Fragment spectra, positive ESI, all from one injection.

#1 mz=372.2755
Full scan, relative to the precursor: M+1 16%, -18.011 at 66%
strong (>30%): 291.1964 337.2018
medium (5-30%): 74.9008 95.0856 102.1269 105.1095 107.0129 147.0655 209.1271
Tentative composition C20H38NO5+. RT 1.2 min. Collision energy 30.
Peaks:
  291.1964 C18H27O3+ (loss of C2H11NO2)
  147.0655 C6H11O4+
  95.0856 C7H11+

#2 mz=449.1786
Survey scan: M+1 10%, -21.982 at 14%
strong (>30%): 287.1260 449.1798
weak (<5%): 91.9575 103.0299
Tentative composition C21H30NaO9+. This scan alone may not settle the call. RT 3.0 min. Collision energy 30.
Peaks:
  449.1798 C21H30NaO9+ precursor
  287.1260 C15H20NaO4+ (loss of C6H10O5)

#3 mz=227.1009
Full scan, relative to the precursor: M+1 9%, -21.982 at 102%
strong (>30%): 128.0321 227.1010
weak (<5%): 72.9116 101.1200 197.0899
Tentative composition C8H16N2NaO4+. Class: Carboxylic acids and derivatives. RT 8.2 min. Collision energy 30.
Peaks:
  227.1010 C8H16N2NaO4+ precursor
  128.0321 C3H7NNaO3+ (loss of C5H9NO)

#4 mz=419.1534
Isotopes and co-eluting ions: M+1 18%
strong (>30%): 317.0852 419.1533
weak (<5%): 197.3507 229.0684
Ion C16H28NaO11+, likely [M+Na]+ of C16H28O11; structure open. Class: Fatty Acyls. RT 5.9 min. Collision energy 30.
Peaks:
  419.1533 C16H28NaO11+ precursor
  317.0852 C11H18NaO9+ (loss of C5H10O2)
Structure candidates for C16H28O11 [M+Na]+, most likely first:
  CCC(C)C(=O)OC1OC(COC2OCC(O)C(O)C2O)C(O)C(O)C1O (14%)
  1-(3-Methylbutanoyl)-6-apiosylglucose, CC(C)CC(=O)OC1OC(COC2OCC(O)(CO)C2O)C(O)C(O)C1O (6%)
  other (80%)

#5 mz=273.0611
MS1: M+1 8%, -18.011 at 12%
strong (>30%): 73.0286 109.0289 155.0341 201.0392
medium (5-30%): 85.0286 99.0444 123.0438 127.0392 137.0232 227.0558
Tentative composition C11H13O8+. RT 6.9 min. Collision energy 30.
Peaks:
  227.0558 C10H11O6+ (loss of CH2O2)
  201.0392 C8H9O6+ (loss of C3H4O2)
  155.0341 C7H7O4+ (loss of C4H6O4)
  137.0232 C7H5O3+ (loss of C4H8O5)
  127.0392 C6H7O3+ (loss of C5H6O5)
  123.0438 C7H7O2+ (loss of C4H6O6)
  109.0289 C6H5O2+ (loss of C5H8O6)
  99.0444 C5H7O2+ (loss of C6H6O6)
  85.0286 C4H5O2+ (loss of C7H8O6)
  73.0286 C3H5O2+

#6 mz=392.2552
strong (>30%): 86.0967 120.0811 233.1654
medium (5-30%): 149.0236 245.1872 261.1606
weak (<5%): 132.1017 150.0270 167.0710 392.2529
Tentatively Phe-Leu-Ile, CCC(C)C(NC(=O)C(CC(C)C)NC(=O)C(N)Cc1ccccc1)C(=O)O or a related isomer (C21H33N3O4, [M+H]+). Class: Polypeptides. The spectrum may be mixed. RT 5.2 min. Collision energy 30.
Peaks:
  392.2529 C21H34N3O4+ precursor
  261.1606 C15H21N2O2+ (loss of C6H13NO2)
  245.1872 C12H25N2O3+ (loss of C9H9NO)
  233.1654 C14H21N2O+ (loss of C7H13NO3)
  149.0236 C8H5O3+
  120.0811 C8H10N+
  86.0967 C5H12N+

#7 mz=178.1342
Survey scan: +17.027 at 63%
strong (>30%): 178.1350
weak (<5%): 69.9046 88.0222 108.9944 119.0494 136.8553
Tentative composition C10H16N3+. RT 3.7 min. Collision energy 30.

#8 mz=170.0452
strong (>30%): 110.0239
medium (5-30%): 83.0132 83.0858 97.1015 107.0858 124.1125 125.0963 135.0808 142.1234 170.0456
Ion C7H8NO4+, likely [M+H]+ of C7H7NO4; structure open. The spectrum may be mixed. RT 1.6 min. Collision energy 30.
Peaks:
  170.0456 C7H8NO4+ precursor
  110.0239 C5H4NO2+ (loss of C2H4O2)
  83.0132 C4H3O2+ (loss of C3H5NO2)

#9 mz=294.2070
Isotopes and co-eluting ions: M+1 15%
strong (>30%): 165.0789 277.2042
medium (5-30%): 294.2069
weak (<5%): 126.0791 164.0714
Ion C17H28NO3+, likely [M+H]+ of C17H27NO3; structure open. RT 2.3 min. Collision energy 30.
Peaks:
  294.2069 C17H28NO3+ precursor
  277.2042 C17H27NO2+•
  165.0789 C9H11NO2+•

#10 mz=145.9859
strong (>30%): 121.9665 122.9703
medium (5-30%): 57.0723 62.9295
Reads as inorganic or metal-containing ion. RT 2.0 min. Collision energy 30.

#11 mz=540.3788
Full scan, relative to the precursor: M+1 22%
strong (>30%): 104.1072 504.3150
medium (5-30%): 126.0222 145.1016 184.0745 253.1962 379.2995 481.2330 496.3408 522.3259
Low-mass fragments fit 145.1016 C11H13+, 104.1072 C5H14NO+. Commonly read as 104.1072 (choline), though other structures fit. No formula scored well. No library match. RT 5.6 min. Collision energy 30.

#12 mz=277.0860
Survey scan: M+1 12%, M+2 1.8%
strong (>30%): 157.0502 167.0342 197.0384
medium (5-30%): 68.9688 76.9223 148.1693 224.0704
Formula candidates: C10H17N2O5S+ (56% of fragment height). The first would be C10H16N2O5S as [M+H]+. If C10H17N2O5S+: peaks explained: 197.0384 C8H9N2O2S+, 167.0342 C8H7O4+, 157.0502 C7H9O4+. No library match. RT 1.5 min. Collision energy 30.

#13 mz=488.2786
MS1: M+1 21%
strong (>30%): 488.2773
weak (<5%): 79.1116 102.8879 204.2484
The ion is C26H43KNO5+. This ion alone may not settle the call. RT 4.9 min. Collision energy 30.

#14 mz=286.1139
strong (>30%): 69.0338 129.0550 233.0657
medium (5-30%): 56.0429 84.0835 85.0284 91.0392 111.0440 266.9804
Tentative composition C9H20NO9+. RT 3.8 min. Collision energy 30.
Peaks:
  233.0657 C9H13O7+ (loss of 2 H2O + NH3)
  129.0550 C6H9O3+ (loss of C3H11NO6)
  111.0440 C6H7O2+ (loss of C3H13NO7)
  91.0392 C3H7O3+ (loss of C6H13NO6)
  85.0284 C4H5O2+
  69.0338 C4H5O+
Structure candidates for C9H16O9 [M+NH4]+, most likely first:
  2-(beta-mannosyl)-glyceric acid, O=C(O)C(CO)OC1OC(CO)C(O)C(O)C1O (9%)
  CC(O)C(=O)OC1(O)OC(CO)C(O)C(O)C1O (3%)
  other (88%)

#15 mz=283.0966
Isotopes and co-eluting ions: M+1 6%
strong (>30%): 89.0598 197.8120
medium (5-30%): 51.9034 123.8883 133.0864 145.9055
Low-mass fragments fit 133.0864 C6H13O3+, 89.0598 C4H9O2+. Commonly read as 133.0864 (polyethylene glycol unit), 89.0598 (polyethylene glycol unit), though other structures fit. No formula scored well. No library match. RT 1.2 min. Collision energy 30.

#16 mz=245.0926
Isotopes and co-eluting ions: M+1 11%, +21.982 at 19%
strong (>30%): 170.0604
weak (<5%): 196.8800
Tentative composition C13H13N2O3+. RT 4.5 min. Collision energy 30.
Peaks:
  170.0604 C11H8NO+ (loss of C2H5NO2)
Structure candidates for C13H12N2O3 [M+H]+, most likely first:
  Indolyl-3-acryloylglycine, O=C(O)CNC(=O)C=Cc1c[nH]c2ccccc12 (35%)
  other (65%)

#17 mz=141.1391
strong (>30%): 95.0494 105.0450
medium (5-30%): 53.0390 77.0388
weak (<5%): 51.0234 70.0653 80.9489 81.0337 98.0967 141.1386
Ion C8H17N2+, likely [M+H]+ of C8H16N2; structure open. Some main peaks are unassigned, so the spectrum may be mixed. The spectrum may be mixed. RT 6.7 min. Collision energy 30.

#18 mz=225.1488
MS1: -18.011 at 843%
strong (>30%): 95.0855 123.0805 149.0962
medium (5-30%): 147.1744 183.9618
Tentative composition C13H21O3+. RT 4.0 min. Collision energy 30.
Peaks:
  149.0962 C10H13O+ (loss of C3H8O2)
  123.0805 C8H11O+ (loss of C5H10O2)
  95.0855 C7H11+ (loss of C6H10O3)

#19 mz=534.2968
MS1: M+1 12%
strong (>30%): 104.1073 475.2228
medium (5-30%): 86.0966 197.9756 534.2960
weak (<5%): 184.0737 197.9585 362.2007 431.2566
Likely the lipid LPC 16:0 (C24H50NO7P, [M+K]+). RT 5.6 min. Collision energy 30.
Peaks:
  534.2960 C24H50KNO7P+ precursor
  475.2228 C21H41KO7P+ (loss of C3H9N)
  104.1073 C5H14NO+
  86.0966 C5H12N+

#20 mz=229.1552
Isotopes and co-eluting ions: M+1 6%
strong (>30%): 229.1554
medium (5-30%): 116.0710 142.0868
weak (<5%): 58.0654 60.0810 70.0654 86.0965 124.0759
Tentatively Tmap, CC(C(=O)N1CCCC1C(=O)[O-])[N+](C)(C)C (C11H21N2O3, [M]+). Class: Carboxylic acids and derivatives. RT 7.4 min. Collision energy 30.
Peaks:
  229.1554 C11H21N2O3+ precursor
  142.0868 C7H12NO2+ (loss of C4H9NO)
  124.0759 C7H10NO+ (loss of C4H11NO2)
  116.0710 C5H10NO2+ (loss of C6H11NO)
  86.0965 C5H12N+ (loss of C6H9NO3)
  70.0654 C4H8N+ (loss of C7H13NO3)
  60.0810 C3H10N+ (loss of C8H11NO3)
  58.0654 C3H8N+ (loss of C8H13NO3)
Structure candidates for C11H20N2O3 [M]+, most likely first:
  Tmap, CC(C(=O)N1CCCC1C(=O)[O-])[N+](C)(C)C (67%)
  other (33%)

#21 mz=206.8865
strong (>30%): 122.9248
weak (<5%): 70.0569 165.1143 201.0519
Reads as inorganic or metal-containing ion. RT 7.1 min. Collision energy 30.

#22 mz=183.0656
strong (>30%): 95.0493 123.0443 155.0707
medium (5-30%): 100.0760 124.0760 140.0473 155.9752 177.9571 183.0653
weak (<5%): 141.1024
Likely Syringaldehyde, COc1cc(C=O)cc(OC)c1O (C9H10O4, [M+H]+). Class: Phenols. RT 2.6 min. Collision energy 30.
Peaks:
  183.0653 C9H11O4+ precursor
  155.0707 C8H11O3+ (loss of CO)
  140.0473 C7H8O3+•
  123.0443 C7H7O2+ (loss of C2H4O2)
  95.0493 C6H7O+ (loss of C3H4O3)
Structure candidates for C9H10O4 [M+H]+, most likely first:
  Syringaldehyde, COc1cc(C=O)cc(OC)c1O (79%)
  other (21%)

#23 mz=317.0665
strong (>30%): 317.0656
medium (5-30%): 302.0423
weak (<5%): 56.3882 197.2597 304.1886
The ion is C16H13O7+. This scan alone may not settle the call. RT 6.2 min. Collision energy 30.
Peaks:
  317.0656 C16H13O7+ precursor
  302.0423 C15H10O7+•

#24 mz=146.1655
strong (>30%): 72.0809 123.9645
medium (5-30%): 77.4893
Likely spermidine, NCCCCNCCCN (C7H19N3, [M+H]+). Class: Organonitrogen compounds. This scan alone may not settle the call. RT 6.8 min. Collision energy 30.
Peaks:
  72.0809 C4H10N+ from *CCCCN
Structure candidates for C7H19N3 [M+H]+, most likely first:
  spermidine, NCCCCNCCCN (76%)
  other (24%)

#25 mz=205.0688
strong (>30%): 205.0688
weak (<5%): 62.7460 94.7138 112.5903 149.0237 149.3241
The ion is C6H14NaO6+. This ion alone may not settle the call. RT 8.3 min. Collision energy 30.

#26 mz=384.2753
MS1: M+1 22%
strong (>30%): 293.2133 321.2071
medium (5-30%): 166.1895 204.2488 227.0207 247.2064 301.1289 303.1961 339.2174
Tentative composition C21H38NO5+. RT 1.3 min. Collision energy 30.
Peaks:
  339.2174 C19H31O5+ (loss of C2H7N)
  321.2071 C19H29O4+ (loss of C2H9NO)
  303.1961 C19H27O3+ (loss of C2H11NO2)
  247.2064 C17H27O+ (loss of C4H11NO4)

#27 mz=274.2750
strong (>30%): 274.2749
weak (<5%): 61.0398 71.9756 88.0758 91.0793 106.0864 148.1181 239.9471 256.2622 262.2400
Tentatively Lauryldiethanolamine, CCCCCCCCCCCCN(CCO)CCO or a related isomer (C16H35NO2, [M+H]+). RT 5.3 min. Collision energy 30.

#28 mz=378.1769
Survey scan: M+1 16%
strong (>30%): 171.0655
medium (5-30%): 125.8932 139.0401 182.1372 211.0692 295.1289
Tentative composition C16H28NO9+. RT 5.1 min. Collision energy 30.
Peaks:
  171.0655 C8H11O4+
  139.0401 C7H7O3+

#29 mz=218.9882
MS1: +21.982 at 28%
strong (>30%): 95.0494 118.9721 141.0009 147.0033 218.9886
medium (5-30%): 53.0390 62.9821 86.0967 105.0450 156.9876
No formula scored well. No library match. RT 8.1 min. Collision energy 30.

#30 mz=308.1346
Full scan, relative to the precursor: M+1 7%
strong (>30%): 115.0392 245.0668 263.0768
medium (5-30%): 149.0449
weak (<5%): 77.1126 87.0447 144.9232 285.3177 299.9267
Ion C12H22NO8+, likely [M+NH4]+ of C12H18O8; structure open. Class: Carboxylic acids and derivatives. RT 6.4 min. Collision energy 30.
Peaks:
  263.0768 C10H15O8+ (loss of C2H7N)
  245.0668 C10H13O7+ (loss of C2H9NO)
  149.0449 C5H9O5+ (loss of C7H13NO3)
  115.0392 C5H7O3+ (loss of C7H15NO5)
  87.0447 C4H7O2+

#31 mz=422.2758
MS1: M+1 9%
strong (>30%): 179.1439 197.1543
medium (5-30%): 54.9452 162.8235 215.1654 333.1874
Formula candidates: C20H40NO8+ (48% of fragment height). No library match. RT 2.1 min. Collision energy 30.

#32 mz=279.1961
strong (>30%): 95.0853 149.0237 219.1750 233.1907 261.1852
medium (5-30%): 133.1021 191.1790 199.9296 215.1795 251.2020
The ion is C17H27O3+. RT 1.2 min. Collision energy 30.
Peaks:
  261.1852 C17H25O2+ (loss of H2O)
  251.2020 C16H27O2+ (loss of CO)
  233.1907 C16H25O+ (loss of CH2O2)
  219.1750 C15H23O+ (loss of C2H4O2)
  215.1795 C16H23+ (loss of CH2O2 + H2O)
  191.1790 C14H23+ (loss of C3H4O3)
  133.1021 C10H13+ (loss of C7H14O3)
  95.0853 C7H11+ (loss of C10H16O3)

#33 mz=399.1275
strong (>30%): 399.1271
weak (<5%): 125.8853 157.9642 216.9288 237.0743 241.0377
Ion C16H24NaO10+, likely [M+Na]+ of C16H24O10; structure open. RT 7.7 min. Collision energy 30.

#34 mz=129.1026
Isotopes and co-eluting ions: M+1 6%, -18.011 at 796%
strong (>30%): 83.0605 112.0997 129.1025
Ion C6H13N2O+, likely [M+H]+ of C6H12N2O; structure open. RT 8.3 min. Collision energy 30.
Peaks:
  129.1025 C6H13N2O+ precursor
  83.0605 C4H7N2+ (loss of C2H6O)
Structure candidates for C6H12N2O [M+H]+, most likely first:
  1-oxido-4-aza-1-azoniabicyclo[2.2.2]octane, [O-][N+]12CCN(CC1)CC2 (24%)
  N-(3,4,5,6-tetrahydro-2H-azepin-7-yl)hydroxylamine, ONC1=NCCCCC1 (14%)
  CCC1=NCCCN1O (6%)
  other (56%)

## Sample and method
Source: Homo sapiens
Mass spectrometer: Thermo Q Exactive Plus Orbitrap
Method: HILIC, positive mode
Time: time point 6
Material: jejunum lumen supernatant
Sample metadata: factor: Time point 6
Study: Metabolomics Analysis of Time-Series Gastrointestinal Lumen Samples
